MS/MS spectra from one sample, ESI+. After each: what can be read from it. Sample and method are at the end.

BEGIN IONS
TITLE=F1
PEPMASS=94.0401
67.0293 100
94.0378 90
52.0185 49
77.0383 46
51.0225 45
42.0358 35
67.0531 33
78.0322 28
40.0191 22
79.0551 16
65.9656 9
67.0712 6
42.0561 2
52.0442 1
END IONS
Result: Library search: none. No formula scored well. Precursor loses HCN to 67.0293. Fragments with one fitting formula: 77.0383 C6H5+, 67.0293 C3H3N2+, 52.0185 C3H2N+, 51.0225 C4H3+.

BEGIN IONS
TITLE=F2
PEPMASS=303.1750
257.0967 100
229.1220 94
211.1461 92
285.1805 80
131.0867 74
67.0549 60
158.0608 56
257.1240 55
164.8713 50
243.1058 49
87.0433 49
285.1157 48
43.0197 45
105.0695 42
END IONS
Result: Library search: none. No formula scored well. Fragments with one fitting formula: 105.0695 C8H9+.

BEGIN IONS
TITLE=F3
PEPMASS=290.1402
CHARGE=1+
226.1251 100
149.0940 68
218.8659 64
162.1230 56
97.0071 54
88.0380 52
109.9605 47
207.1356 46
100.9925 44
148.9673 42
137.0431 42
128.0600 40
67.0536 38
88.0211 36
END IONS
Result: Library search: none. No formula scored well.

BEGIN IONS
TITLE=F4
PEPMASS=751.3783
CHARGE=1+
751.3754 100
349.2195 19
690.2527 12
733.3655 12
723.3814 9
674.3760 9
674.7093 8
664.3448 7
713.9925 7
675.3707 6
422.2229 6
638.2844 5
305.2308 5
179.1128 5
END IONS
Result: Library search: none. No formula scored well. Precursor loses H2O to 733.3655, CO to 723.3814.

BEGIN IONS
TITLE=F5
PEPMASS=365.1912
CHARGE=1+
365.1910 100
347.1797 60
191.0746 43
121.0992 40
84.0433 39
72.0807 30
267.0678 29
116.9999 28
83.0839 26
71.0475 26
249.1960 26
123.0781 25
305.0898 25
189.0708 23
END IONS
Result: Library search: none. No formula scored well. Precursor loses H2O to 347.1797. Fragments with one fitting formula: 72.0807 C4H10N+.

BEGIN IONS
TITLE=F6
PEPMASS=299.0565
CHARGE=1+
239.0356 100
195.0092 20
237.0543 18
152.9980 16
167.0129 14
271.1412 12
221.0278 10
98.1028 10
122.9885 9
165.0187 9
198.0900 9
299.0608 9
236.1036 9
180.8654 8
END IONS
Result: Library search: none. No formula scored well. Precursor loses C2H4O2 to 239.0356, C5H8O4 to 167.0129, C6H10O4 to 152.9980.

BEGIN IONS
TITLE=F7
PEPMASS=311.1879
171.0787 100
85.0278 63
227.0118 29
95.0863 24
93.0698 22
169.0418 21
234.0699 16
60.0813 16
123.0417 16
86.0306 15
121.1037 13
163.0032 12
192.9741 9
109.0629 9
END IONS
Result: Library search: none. No formula scored well. Fragments with one fitting formula: 93.0698 C7H9+.

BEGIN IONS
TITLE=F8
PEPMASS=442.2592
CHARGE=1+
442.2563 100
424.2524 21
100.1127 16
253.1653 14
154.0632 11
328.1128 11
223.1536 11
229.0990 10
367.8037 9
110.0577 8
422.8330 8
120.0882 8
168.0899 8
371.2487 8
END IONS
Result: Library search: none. No formula scored well.

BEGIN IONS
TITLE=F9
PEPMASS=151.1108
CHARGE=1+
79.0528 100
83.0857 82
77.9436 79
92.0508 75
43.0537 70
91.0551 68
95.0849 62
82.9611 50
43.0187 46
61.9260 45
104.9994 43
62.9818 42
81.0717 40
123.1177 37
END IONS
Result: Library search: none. No formula scored well. Fragments with one fitting formula: 83.0857 C6H11+, 43.0537 C3H7+.

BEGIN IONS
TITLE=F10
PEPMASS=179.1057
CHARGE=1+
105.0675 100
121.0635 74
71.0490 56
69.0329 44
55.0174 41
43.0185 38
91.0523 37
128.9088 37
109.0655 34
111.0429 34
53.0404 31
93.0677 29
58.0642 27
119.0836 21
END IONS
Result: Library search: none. No formula scored well. Precursor loses C2H4O2 to 119.0836, C5H8 to 111.0429. Fragments with one fitting formula: 71.0490 C4H7O+, 55.0174 C3H3O+.

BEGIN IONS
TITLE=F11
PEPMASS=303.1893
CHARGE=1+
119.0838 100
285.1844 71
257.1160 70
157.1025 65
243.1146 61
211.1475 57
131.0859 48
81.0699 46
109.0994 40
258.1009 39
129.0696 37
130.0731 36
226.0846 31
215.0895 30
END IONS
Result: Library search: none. No formula scored well. Fragments with one fitting formula: 129.0696 C10H9+, 81.0699 C6H9+.

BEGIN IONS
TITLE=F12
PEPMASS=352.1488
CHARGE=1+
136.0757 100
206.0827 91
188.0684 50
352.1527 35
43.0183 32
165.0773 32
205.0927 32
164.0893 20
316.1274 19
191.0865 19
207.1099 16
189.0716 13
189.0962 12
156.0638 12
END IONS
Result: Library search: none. No formula scored well. Precursor loses 2 H2O to 316.1274. Fragments with one fitting formula: 136.0757 C8H10NO+. Possible markers: 136.0757 (tyrosine immonium).

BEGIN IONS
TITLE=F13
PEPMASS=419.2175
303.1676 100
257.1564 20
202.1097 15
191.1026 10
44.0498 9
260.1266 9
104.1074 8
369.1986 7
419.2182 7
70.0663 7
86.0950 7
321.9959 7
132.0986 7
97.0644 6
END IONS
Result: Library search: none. No formula scored well. Fragments with one fitting formula: 97.0644 C6H9O+, 44.0498 C2H6N+.

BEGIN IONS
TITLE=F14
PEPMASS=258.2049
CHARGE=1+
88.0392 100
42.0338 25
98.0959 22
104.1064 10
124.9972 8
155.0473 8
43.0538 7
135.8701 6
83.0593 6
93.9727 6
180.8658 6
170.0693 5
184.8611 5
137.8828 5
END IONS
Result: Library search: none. No formula scored well. Fragments with one fitting formula: 104.1064 C5H14NO+, 98.0959 C6H12N+, 88.0392 C3H6NO2+, 43.0538 C3H7+, 42.0338 C2H4N+.

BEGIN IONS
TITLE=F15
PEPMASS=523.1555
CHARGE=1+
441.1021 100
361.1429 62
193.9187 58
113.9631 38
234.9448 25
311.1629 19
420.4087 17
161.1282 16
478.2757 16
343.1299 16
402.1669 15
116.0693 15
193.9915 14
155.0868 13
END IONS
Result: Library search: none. No formula scored well. Fragments with one fitting formula: 161.1282 C7H17N2O2+.

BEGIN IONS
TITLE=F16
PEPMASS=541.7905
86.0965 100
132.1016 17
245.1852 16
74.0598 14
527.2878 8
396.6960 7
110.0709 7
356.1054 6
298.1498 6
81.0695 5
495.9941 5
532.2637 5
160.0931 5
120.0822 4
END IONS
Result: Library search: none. No formula scored well. Fragments with one fitting formula: 132.1016 C6H14NO2+, 110.0709 C5H8N3+, 86.0965 C5H12N+, 74.0598 C3H8NO+. Possible markers: 86.0965 (leucine or isoleucine immonium).

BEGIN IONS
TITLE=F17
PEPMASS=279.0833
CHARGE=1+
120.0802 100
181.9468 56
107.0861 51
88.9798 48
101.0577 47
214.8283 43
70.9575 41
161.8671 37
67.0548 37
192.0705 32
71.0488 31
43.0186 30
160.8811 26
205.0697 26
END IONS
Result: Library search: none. No formula scored well. Fragments with one fitting formula: 120.0802 C8H10N+, 71.0488 C4H7O+. Possible markers: 120.0802 (phenylalanine immonium).

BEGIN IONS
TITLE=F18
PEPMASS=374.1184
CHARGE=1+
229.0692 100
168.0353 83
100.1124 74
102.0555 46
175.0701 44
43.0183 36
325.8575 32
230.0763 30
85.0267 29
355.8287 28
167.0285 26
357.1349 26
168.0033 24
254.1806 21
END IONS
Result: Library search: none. No formula scored well. Fragments with one fitting formula: 100.1124 C6H14N+.

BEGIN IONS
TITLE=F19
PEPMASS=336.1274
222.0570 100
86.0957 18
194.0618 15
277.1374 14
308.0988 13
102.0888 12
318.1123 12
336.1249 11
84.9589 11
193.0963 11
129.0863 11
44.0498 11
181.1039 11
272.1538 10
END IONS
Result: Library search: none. No formula scored well. Fragments with one fitting formula: 44.0498 C2H6N+.

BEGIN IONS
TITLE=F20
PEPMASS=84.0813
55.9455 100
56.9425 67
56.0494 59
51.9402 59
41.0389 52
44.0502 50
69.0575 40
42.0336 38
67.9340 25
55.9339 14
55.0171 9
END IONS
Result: Ion C5H10N+, likely [M+H]+ of C5H9N; structure open.

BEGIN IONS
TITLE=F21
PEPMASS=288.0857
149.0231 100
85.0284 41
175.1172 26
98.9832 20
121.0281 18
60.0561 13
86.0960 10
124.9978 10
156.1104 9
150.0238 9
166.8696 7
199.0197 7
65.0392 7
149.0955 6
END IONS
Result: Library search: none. No formula scored well. Fragments with one fitting formula: 86.0960 C5H12N+, 85.0284 C4H5O2+.

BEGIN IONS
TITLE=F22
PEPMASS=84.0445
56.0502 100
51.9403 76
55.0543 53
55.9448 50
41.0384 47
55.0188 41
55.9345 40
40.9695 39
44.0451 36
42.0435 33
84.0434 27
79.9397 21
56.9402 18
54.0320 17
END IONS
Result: Best ion formula, uncertain: C4H6NO+. This spectrum alone may not be enough to confirm it. Some main peaks are unassigned, so the spectrum may be mixed.

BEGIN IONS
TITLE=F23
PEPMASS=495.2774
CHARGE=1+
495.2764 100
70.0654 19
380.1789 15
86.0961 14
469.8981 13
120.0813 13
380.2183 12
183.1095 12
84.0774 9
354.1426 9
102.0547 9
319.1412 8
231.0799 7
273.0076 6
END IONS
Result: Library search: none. No formula scored well. Fragments with one fitting formula: 102.0547 C4H8NO2+, 86.0961 C5H12N+, 70.0654 C4H8N+. Possible markers: 86.0961 (leucine or isoleucine immonium), 70.0654 (proline immonium).

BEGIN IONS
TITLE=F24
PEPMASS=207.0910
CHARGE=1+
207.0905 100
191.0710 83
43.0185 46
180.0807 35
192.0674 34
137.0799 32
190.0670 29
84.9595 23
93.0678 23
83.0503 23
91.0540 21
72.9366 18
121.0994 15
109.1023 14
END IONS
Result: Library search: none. No formula scored well. Precursor loses HCN to 180.0807. Fragments with one fitting formula: 91.0540 C7H7+. Possible markers: 91.0540 (benzyl or tropylium).

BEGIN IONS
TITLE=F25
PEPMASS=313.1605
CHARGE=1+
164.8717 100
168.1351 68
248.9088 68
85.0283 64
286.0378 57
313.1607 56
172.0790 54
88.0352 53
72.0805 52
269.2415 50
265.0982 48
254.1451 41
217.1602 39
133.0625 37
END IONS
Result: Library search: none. No formula scored well. Fragments with one fitting formula: 85.0283 C4H5O2+, 72.0805 C4H10N+.

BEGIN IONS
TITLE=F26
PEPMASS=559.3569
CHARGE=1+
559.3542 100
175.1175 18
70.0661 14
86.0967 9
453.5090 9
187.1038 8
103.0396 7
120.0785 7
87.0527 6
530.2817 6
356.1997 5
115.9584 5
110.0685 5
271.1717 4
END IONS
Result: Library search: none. No formula scored well. Fragments with one fitting formula: 86.0967 C5H12N+. Possible markers: 86.0967 (leucine or isoleucine immonium).

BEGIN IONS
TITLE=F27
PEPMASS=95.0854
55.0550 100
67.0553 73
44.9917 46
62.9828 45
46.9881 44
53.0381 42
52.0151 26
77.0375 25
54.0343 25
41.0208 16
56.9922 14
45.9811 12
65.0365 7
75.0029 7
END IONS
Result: Best ion formula, uncertain: C7H11+. This spectrum alone may not be enough to confirm it.

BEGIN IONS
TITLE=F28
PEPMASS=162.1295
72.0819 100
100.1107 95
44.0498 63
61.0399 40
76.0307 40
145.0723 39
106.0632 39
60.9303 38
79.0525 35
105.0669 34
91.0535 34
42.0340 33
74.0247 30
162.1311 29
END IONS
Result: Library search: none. No formula scored well. Fragments with one fitting formula: 44.0498 C2H6N+, 42.0340 C2H4N+.

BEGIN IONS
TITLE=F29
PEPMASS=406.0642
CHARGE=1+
222.0137 100
253.9894 93
44.0491 40 C2H6N+
308.1136 36
70.0651 35 C4H8N+
86.0955 34 C5H12N+
388.0538 33 C16H13F2N3NaO3S+ (loss of H2O)
60.0803 33 C3H10N+
192.0623 29
111.0725 29 C3H9F2N2+
406.0590 27 C16H15F2N3NaO4S+ precursor
330.3419 25
267.0651 24 C14H13F2OS+ (loss of C2H2N3NaO3)
93.0678 23
END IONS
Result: Tentatively Pantoprazole, COc1ccnc(CS(=O)c2nc3cc(OC(F)F)ccc3[nH]2)c1OC (C16H15F2N3O4S, [M+Na]+).
Possible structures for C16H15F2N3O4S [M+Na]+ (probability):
Pantoprazole, COc1ccnc(CS(=O)c2nc3cc(OC(F)F)ccc3[nH]2)c1OC: 57%
something else: 43%

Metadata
Organism: Homo sapiens
Acquired on: 6545 Q-TOF LC/MS
Dataset: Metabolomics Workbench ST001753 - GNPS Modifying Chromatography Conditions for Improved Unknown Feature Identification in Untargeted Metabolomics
